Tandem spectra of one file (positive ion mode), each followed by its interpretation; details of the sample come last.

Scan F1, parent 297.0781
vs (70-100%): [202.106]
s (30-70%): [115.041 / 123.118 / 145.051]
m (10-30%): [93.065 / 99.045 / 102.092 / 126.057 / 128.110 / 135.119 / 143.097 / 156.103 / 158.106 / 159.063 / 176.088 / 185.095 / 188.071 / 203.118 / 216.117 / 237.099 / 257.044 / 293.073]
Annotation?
Tentative composition C14H15N2NaO2P+. Another ion of the same compound would help confirm this. tR 3.1 min.

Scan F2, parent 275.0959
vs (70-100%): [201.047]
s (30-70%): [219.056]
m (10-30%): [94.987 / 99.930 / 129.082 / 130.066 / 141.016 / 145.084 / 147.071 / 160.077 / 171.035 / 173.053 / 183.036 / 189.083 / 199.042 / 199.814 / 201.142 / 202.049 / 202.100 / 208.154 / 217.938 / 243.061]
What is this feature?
[M+H]+ of C14H15N2O2P: Fosenazide, NNC(=O)CP(=O)(c1ccccc1)c1ccccc1. tR 2.9 min.

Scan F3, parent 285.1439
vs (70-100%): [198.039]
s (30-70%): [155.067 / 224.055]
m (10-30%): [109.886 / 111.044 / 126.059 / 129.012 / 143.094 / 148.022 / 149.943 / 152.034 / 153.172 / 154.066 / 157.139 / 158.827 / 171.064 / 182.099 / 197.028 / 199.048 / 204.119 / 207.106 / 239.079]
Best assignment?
Tentative composition C17H21N2S+. A better scan would help confirm this. Much of the strong signal is not assigned to this ion. tR 3.2 min.

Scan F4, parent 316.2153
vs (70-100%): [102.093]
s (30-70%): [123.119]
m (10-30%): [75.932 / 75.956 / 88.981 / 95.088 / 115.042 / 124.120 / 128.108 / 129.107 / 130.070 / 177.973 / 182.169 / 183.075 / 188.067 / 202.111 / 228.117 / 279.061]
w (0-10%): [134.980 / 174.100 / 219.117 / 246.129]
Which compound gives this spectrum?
Tentative composition C16H30NO5+. A better scan would help confirm this. Much of the strong signal is not assigned to this ion. tR 2.9 min.

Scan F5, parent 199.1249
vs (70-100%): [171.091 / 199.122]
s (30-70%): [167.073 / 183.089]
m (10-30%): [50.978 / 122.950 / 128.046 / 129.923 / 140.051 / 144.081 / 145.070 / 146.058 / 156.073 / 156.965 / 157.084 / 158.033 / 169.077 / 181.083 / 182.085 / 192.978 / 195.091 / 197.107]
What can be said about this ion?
Tentatively Tacrine, N=c1c2c([nH]c3ccccc13)CCCC2 (C13H14N2, [M+H]+). tR 3.0 min.

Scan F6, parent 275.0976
vs (70-100%): [201.047]
s (30-70%): [219.058 [C12H12O2P+ loss of C2H4N2]]
m (10-30%): [95.001 / 117.942 / 122.053 / 129.070 / 140.905 / 147.069 / 153.900 / 159.153 / 162.064 / 165.015 / 173.050 / 183.037 / 202.050 / 202.114 / 220.067]
w (0-10%): [104.954 / 106.004 [C2H5NO2P+] / 132.907 / 167.926 / 217.019]
Which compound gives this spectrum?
[M+H]+ of C14H15N2O2P: Fosenazide, NNC(=O)CP(=O)(c1ccccc1)c1ccccc1. A better scan would help confirm this. Estimated probability 0.93. tR 3.0 min.
Chance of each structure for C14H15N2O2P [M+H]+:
- Fosenazide, NNC(=O)CP(=O)(c1ccccc1)c1ccccc1: 0.93
- not listed: 0.07

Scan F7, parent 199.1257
vs (70-100%): [199.125 [precursor]]
m (10-30%): [144.082 [C10H10N+ loss of C3H5N] / 171.092 [C11H11N2+ loss of C2H4]]
w (0-10%): [105.068 [C8H9+ loss of C5H6N2] / 110.071 / 116.932 / 117.063 / 130.062 / 140.051 / 143.073 / 145.084 / 156.075 / 158.087 / 165.813 / 170.095 [C12H12N+ loss of CH3N] / 170.955 / 171.195 / 172.101 / 181.078 / 182.085 / 183.092 [C12H11N2+ loss of CH4] / 197.107]
Which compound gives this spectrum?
Tentatively Tacrine, N=c1c2c([nH]c3ccccc13)CCCC2 (C13H14N2, [M+H]+). Estimated probability 0.62. tR 3.1 min.
Chance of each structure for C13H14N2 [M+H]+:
- Tacrine, N=c1c2c([nH]c3ccccc13)CCCC2: 0.62
- not listed: 0.38

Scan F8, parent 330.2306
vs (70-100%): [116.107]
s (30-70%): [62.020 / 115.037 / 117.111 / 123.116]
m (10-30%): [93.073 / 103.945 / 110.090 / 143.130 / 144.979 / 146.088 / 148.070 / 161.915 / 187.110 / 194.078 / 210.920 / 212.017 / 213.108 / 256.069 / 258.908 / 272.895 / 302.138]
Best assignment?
Tentative composition C17H32NO5+. A better scan would help confirm this. Much of the strong signal is not assigned to this ion. tR 3.1 min.

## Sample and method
Instrument: maXis
Run type: standard
Extract: methanol
Dose: 10 µM
Dataset: NIH Pharmacologically Active Library
Repository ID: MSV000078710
